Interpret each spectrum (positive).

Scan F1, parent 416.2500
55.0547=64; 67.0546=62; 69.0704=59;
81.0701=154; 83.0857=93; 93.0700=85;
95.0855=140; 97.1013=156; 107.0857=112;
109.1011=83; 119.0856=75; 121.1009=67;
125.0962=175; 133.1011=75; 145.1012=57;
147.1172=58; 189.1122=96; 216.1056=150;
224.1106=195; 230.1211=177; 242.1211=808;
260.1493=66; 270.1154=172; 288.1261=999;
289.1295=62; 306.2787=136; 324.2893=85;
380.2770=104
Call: Fragments with one fitting formula: 147.1172 C11H15+, 145.1012 C11H13+, 133.1011 C10H13+, 119.0856 C9H11+, 109.1011 C8H13+, 107.0857 C8H11+, 97.1013 C7H13+, 95.0855 C7H11+, 93.0700 C7H9+, 83.0857 C6H11+, 81.0701 C6H9+, 69.0704 C5H9+, 67.0546 C5H7+, 55.0547 C4H7+. Retention 4.0 min.

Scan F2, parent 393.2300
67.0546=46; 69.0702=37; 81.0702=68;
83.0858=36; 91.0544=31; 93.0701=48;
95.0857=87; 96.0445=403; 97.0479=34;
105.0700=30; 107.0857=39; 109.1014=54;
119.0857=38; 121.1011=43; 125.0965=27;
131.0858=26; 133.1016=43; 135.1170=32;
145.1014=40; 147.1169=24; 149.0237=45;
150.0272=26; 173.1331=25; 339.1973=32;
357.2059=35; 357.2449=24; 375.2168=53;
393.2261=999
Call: Candidate ion formulas, none certain: C22H34ClN2O2+ 0.10. Fragments with one fitting formula: 173.1331 C13H17+, 147.1169 C11H15+, 145.1014 C11H13+, 135.1170 C10H15+, 133.1016 C10H13+, 131.0858 C10H11+, 125.0965 C8H13O+, 119.0857 C9H11+, 109.1014 C8H13+, 107.0857 C8H11+, 105.0700 C8H9+, 95.0857 C7H11+, 93.0701 C7H9+, 91.0544 C7H7+, 83.0858 C6H11+, 81.0702 C6H9+, 69.0702 C5H9+, 67.0546 C5H7+. Retention 3.8 min.

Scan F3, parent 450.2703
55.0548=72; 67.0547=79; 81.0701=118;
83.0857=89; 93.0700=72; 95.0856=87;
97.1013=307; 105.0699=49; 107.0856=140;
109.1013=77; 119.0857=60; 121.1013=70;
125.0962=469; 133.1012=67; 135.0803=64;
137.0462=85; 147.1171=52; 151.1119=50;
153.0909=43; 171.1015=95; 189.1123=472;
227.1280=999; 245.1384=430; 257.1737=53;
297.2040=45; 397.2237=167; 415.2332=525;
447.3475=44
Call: Best ion formula, uncertain: C21H40NO9+. Retention 4.0 min.
Annotated peaks: 415.2332 C21H35O8+ (H2O + NH3 lost) | 397.2237 C21H33O7+ (2 H2O + NH3 lost) | 257.1737 C14H25O4+ | 245.1384 C12H21O5+ | 227.1280 C12H19O4+ | 189.1123 C9H17O4+ | 171.1015 C9H15O3+ | 153.0909 C9H13O2+ | 151.1119 C10H15O+ | 147.1171 C11H15+ | 135.0803 C9H11O+ | 133.1012 C10H13+ | 125.0962 C8H13O+ | 119.0857 C9H11+ | 109.1013 C8H13+ | 107.0856 C8H11+ | 105.0699 C8H9+ | 97.1013 C7H13+ | 95.0856 C7H11+ | 93.0700 C7H9+ | 83.0857 C6H11+ | 81.0701 C6H9+ | 67.0547 C5H7+ | 55.0548 C4H7+

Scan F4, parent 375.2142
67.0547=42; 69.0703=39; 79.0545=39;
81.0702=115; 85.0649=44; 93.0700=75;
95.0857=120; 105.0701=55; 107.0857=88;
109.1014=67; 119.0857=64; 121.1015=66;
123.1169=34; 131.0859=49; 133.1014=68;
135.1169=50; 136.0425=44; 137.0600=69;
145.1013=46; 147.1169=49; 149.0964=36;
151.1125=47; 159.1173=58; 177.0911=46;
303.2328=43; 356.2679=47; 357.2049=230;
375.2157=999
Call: Best ion formula, uncertain: C20H32NaO5+. Retention 3.9 min.
Annotated peaks: 375.2157 precursor | 357.2049 C20H30NaO4+ (H2O lost) | 177.0911 C11H13O2+ | 159.1173 C12H15+ | 151.1125 C10H15O+ | 149.0964 C10H13O+ | 147.1169 C11H15+ | 145.1013 C11H13+ | 137.0600 C8H9O2+ | 135.1169 C10H15+ | 133.1014 C10H13+ | 131.0859 C10H11+ | 123.1169 C9H15+ | 119.0857 C9H11+ | 109.1014 C8H13+ | 107.0857 C8H11+ | 105.0701 C8H9+ | 95.0857 C7H11+ | 93.0700 C7H9+ | 85.0649 C5H9O+ | 81.0702 C6H9+ | 79.0545 C6H7+ | 69.0703 C5H9+ | 67.0547 C5H7+

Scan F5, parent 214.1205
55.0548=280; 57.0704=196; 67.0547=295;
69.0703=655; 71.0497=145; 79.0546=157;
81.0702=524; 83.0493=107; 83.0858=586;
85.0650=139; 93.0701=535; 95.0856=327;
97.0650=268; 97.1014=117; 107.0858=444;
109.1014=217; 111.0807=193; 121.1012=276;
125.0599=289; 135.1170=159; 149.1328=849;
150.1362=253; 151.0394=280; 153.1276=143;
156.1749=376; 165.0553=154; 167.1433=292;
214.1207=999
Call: Fragments with one fitting formula: 149.1328 C11H17+, 135.1170 C10H15+, 109.1014 C8H13+, 107.0858 C8H11+, 97.1014 C7H13+, 95.0856 C7H11+, 93.0701 C7H9+, 83.0858 C6H11+, 81.0702 C6H9+, 79.0546 C6H7+, 71.0497 C4H7O+, 69.0703 C5H9+, 67.0547 C5H7+, 57.0704 C4H9+, 55.0548 C4H7+. Retention 3.9 min.

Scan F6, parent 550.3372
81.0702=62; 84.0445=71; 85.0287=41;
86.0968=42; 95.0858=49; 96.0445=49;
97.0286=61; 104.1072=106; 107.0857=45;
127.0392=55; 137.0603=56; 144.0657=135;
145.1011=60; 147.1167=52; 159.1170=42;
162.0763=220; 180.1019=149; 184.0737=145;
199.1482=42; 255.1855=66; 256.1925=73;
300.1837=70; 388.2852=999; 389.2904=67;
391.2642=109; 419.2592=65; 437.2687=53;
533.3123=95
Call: Best ion formula, uncertain: C30H48NO8+. This ion alone may not settle the call. Retention 3.9 min.
Annotated peaks: 533.3123 C30H45O8+ (NH3 lost) | 437.2687 C28H37O4+ | 419.2592 C28H35O3+ | 391.2642 C27H35O2+ | 388.2852 C24H38NO3+ | 256.1925 C14H26NO3+ | 199.1482 C15H19+ | 184.0737 C9H12O4+• | 180.1019 C10H14NO2+ | 162.0763 C6H12NO4+ | 159.1170 C12H15+ | 147.1167 C11H15+ | 145.1011 C11H13+ | 144.0657 C6H10NO3+ | 137.0603 C8H9O2+ | 127.0392 C6H7O3+ | 107.0857 C8H11+ | 104.1072 C5H14NO+ | 97.0286 C5H5O2+ | 96.0445 C5H6NO+ | 95.0858 C7H11+ | 86.0968 C5H12N+ | 85.0287 C4H5O2+ | 84.0445 C4H6NO+ | 81.0702 C6H9+

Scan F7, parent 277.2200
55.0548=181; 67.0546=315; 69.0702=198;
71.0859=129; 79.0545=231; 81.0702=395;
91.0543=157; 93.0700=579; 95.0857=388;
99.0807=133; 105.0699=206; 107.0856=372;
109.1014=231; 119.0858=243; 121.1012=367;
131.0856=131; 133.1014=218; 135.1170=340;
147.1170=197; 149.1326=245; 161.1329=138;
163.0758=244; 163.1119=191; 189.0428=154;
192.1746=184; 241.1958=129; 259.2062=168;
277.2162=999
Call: Candidate ion formulas, none certain: C15H33O2S+ 0.10. Fragments with one fitting formula: 71.0859 C5H11+, 69.0702 C5H9+, 67.0546 C5H7+, 55.0548 C4H7+. Retention 3.8 min.

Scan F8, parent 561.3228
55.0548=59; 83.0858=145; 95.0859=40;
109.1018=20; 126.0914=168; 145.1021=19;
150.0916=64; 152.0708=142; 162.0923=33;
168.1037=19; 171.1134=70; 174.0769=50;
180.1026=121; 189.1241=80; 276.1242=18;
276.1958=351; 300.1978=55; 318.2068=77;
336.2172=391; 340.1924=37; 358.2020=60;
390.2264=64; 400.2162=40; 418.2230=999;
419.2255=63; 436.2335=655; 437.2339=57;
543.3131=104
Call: Losses from the precursor: H2O to 543.3131. Fragments with one fitting formula: 83.0858 C6H11+, 55.0548 C4H7+. Retention 3.9 min.

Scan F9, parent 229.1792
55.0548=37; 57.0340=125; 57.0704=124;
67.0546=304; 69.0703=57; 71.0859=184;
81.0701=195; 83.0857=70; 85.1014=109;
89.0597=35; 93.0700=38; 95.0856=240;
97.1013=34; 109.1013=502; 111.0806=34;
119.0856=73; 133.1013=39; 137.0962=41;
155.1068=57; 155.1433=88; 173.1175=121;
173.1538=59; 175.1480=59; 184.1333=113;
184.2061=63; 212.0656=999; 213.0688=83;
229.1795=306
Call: Composition C13H25O3+; not identified further. Retention 4.0 min.
Annotated peaks: 229.1795 precursor | 175.1480 C13H19+ (3 H2O lost) | 173.1538 C10H21O2+ (C3H4O lost) | 173.1175 C9H17O3+ (C4H8 lost) | 155.1433 C10H19O+ (C3H6O2 lost) | 155.1068 C9H15O2+ (C4H10O lost) | 119.0856 C9H11+ | 109.1013 C8H13+ | 95.0856 C7H11+ | 85.1014 C6H13+ | 83.0857 C6H11+ | 81.0701 C6H9+ | 71.0859 C5H11+ | 69.0703 C5H9+ | 67.0546 C5H7+ | 57.0704 C4H9+ | 57.0340 C3H5O+

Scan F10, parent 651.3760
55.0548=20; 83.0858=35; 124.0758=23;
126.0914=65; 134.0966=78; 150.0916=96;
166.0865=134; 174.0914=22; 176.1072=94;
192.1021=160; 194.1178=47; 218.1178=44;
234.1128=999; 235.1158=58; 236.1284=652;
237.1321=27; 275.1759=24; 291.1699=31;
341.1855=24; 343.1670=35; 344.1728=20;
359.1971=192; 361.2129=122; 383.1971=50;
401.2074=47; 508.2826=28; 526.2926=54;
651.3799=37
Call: Best ion formula, uncertain: C33H56NaO11+. A better scan would help confirm this. Much of the strong signal is not assigned to this ion. Retention 3.9 min.

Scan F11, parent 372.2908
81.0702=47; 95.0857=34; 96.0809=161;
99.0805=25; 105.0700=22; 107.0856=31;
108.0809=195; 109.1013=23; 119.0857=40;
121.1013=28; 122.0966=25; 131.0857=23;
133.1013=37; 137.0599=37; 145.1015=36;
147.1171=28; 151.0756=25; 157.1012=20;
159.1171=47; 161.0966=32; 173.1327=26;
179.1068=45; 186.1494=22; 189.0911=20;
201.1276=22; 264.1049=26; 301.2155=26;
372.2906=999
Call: Candidate ion formulas, none certain: C24H38NO2+ 0.80. Under C24H38NO2+: fragment formulas: 301.2155 C20H29O2+, 201.1276 C14H17O+, 189.0911 C12H13O2+, 186.1494 C10H20NO2+, 179.1068 C11H15O2+, 173.1327 C13H17+, 161.0966 C11H13O+, 159.1171 C12H15+, 157.1012 C12H13+, 151.0756 C9H11O2+, 147.1171 C11H15+, 145.1015 C11H13+, 137.0599 C8H9O2+, 133.1013 C10H13+, 131.0857 C10H11+, 122.0966 C8H12N+, 119.0857 C9H11+, 109.1013 C8H13+, 108.0809 C7H10N+, 107.0856 C8H11+, 105.0700 C8H9+, 99.0805 C6H11O+, 96.0809 C6H10N+, 95.0857 C7H11+, 81.0702 C6H9+. Retention 3.9 min.

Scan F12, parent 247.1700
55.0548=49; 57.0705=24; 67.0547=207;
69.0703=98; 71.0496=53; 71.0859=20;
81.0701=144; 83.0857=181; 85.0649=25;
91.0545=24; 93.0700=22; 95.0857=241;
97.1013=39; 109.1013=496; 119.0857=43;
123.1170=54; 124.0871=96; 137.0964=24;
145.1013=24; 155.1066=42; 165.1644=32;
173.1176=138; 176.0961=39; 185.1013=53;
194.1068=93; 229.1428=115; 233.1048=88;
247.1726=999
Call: Candidate ion formulas, none certain: C16H23O2+ 0.42. Fragments with one fitting formula: 165.1644 C12H21+, 123.1170 C9H15+, 119.0857 C9H11+, 109.1013 C8H13+, 97.1013 C7H13+, 95.0857 C7H11+, 83.0857 C6H11+, 81.0701 C6H9+, 71.0496 C4H7O+, 69.0703 C5H9+, 67.0547 C5H7+, 55.0548 C4H7+. Retention 3.8 min.

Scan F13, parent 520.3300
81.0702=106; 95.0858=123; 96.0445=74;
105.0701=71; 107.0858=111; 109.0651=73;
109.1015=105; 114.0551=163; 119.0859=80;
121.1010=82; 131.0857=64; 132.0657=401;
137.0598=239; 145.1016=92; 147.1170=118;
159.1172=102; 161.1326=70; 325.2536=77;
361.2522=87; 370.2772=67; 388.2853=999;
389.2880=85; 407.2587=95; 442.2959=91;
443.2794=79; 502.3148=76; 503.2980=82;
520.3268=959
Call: Candidate ion formulas, none certain: C29H46NO7+ 0.18. Fragments with one fitting formula: 161.1326 C12H17+, 159.1172 C12H15+, 147.1170 C11H15+, 145.1016 C11H13+, 132.0657 C5H10NO3+, 131.0857 C10H11+, 119.0859 C9H11+, 114.0551 C5H8NO2+, 109.1015 C8H13+, 109.0651 C7H9O+, 107.0858 C8H11+, 105.0701 C8H9+, 95.0858 C7H11+, 81.0702 C6H9+. Retention 3.9 min.

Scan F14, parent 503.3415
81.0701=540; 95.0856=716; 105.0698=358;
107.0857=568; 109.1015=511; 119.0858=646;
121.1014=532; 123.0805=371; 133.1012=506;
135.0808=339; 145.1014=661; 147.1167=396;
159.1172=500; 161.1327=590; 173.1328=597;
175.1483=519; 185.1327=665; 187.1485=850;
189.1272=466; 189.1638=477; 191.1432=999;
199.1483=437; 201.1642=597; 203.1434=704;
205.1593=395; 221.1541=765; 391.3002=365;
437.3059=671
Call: Fragments with one fitting formula: 173.1328 C13H17+, 161.1327 C12H17+, 159.1172 C12H15+, 147.1167 C11H15+, 145.1014 C11H13+, 135.0808 C9H11O+, 133.1012 C10H13+, 119.0858 C9H11+, 109.1015 C8H13+, 107.0857 C8H11+, 105.0698 C8H9+, 95.0856 C7H11+, 81.0701 C6H9+. Retention 3.8 min.

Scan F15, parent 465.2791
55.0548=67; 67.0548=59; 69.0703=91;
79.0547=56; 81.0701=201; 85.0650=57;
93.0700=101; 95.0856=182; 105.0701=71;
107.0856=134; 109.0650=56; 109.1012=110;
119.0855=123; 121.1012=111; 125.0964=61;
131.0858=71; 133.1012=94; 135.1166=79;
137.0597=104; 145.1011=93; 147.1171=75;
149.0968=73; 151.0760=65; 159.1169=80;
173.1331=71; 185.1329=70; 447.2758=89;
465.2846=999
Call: Candidate ion formulas, none certain: C33H37O2+ 0.17. Fragments with one fitting formula: 173.1331 C13H17+, 159.1169 C12H15+, 149.0968 C10H13O+, 147.1171 C11H15+, 145.1011 C11H13+, 135.1166 C10H15+, 133.1012 C10H13+, 131.0858 C10H11+, 119.0855 C9H11+, 109.1012 C8H13+, 107.0856 C8H11+, 105.0701 C8H9+, 95.0856 C7H11+, 93.0700 C7H9+, 85.0650 C5H9O+, 81.0701 C6H9+, 79.0547 C6H7+, 69.0703 C5H9+, 67.0548 C5H7+, 55.0548 C4H7+. Retention 4.1 min.

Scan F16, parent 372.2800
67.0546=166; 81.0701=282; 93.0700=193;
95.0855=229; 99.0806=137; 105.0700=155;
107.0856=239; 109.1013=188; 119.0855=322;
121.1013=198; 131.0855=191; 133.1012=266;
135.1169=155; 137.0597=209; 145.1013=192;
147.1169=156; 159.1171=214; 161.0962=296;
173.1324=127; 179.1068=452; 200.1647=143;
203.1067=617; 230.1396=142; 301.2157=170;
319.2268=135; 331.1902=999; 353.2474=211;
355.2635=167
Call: Fragments with one fitting formula: 159.1171 C12H15+, 147.1169 C11H15+, 145.1013 C11H13+, 135.1169 C10H15+, 133.1012 C10H13+, 131.0855 C10H11+, 119.0855 C9H11+, 109.1013 C8H13+, 107.0856 C8H11+, 105.0700 C8H9+, 95.0855 C7H11+, 93.0700 C7H9+, 81.0701 C6H9+, 67.0546 C5H7+. Retention 4.0 min.

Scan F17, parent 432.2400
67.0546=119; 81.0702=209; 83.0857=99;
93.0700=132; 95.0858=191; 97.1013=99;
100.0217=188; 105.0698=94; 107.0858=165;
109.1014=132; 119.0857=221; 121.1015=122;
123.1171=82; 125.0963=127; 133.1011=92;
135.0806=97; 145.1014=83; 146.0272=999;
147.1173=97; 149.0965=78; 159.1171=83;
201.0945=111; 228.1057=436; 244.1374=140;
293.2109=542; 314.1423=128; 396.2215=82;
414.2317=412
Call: C21H38NO6S+; most likely C21H37NO6S as [M+H]+. No structure assigned. Retention 3.8 min.
Annotated peaks: 414.2317 C21H36NO5S+ (H2O lost) | 396.2215 C21H34NO4S+ (2 H2O lost) | 314.1423 C15H24NO4S+ | 293.2109 C18H29O3+ | 244.1374 C12H22NO2S+ | 228.1057 C11H18NO2S+ | 201.0945 C10H17O2S+ | 159.1171 C12H15+ | 149.0965 C10H13O+ | 147.1173 C11H15+ | 146.0272 C5H8NO2S+ | 145.1014 C11H13+ | 135.0806 C9H11O+ | 133.1011 C10H13+ | 125.0963 C8H13O+ | 123.1171 C9H15+ | 119.0857 C9H11+ | 109.1014 C8H13+ | 107.0858 C8H11+ | 105.0698 C8H9+ | 100.0217 C4H6NS+ | 97.1013 C7H13+ | 95.0858 C7H11+ | 93.0700 C7H9+ | 83.0857 C6H11+ | 81.0702 C6H9+ | 67.0546 C5H7+

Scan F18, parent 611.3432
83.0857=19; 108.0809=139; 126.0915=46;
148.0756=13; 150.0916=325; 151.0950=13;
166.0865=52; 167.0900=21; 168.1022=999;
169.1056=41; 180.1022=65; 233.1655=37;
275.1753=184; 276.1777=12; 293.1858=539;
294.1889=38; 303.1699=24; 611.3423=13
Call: Best ion formula, uncertain: C33H47N4O7+. Class: Tetrapyrroles and derivatives. Retention 3.8 min.
Annotated peaks: 611.3423 precursor | 293.1858 C16H25N2O3+ | 275.1753 C16H23N2O2+ | 180.1022 C10H14NO2+ | 168.1022 C9H14NO2+ | 166.0865 C9H12NO2+ | 150.0916 C9H12NO+ | 126.0915 C7H12NO+ | 108.0809 C7H10N+

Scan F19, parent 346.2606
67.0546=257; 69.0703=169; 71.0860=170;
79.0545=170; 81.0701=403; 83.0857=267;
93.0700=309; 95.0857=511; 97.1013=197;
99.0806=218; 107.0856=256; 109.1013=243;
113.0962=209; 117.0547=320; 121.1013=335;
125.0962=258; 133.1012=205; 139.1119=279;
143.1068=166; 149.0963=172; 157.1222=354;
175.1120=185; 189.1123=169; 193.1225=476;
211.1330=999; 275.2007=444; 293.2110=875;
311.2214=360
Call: C18H36NO5+; most likely C18H32O5 as [M+NH4]+. No structure assigned. Retention 4.1 min.
Annotated peaks: 311.2214 C18H31O4+ (H2O + NH3 lost) | 293.2110 C18H29O3+ (2 H2O + NH3 lost) | 275.2007 C18H27O2+ (H9NO3 lost) | 189.1123 C9H17O4+ | 175.1120 C12H15O+ | 157.1222 C9H17O2+ | 149.0963 C10H13O+ | 143.1068 C8H15O2+ | 139.1119 C9H15O+ | 133.1012 C10H13+ | 125.0962 C8H13O+ | 117.0547 C5H9O3+ | 113.0962 C7H13O+ | 109.1013 C8H13+ | 107.0856 C8H11+ | 99.0806 C6H11O+ | 97.1013 C7H13+ | 95.0857 C7H11+ | 93.0700 C7H9+ | 83.0857 C6H11+ | 81.0701 C6H9+ | 79.0545 C6H7+ | 71.0860 C5H11+ | 69.0703 C5H9+ | 67.0546 C5H7+

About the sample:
Organism or sample type: Homo sapiens
Mass spectrometer: Q Exactive
Study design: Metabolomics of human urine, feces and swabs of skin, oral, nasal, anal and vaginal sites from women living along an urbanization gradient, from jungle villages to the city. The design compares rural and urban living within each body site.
This injection: method: C18 positive ESI, Q Exactive; extract: ethanol-water (9:1); clinical group: healthy; material: feces
Study: Amerindians UrbanizationGradient
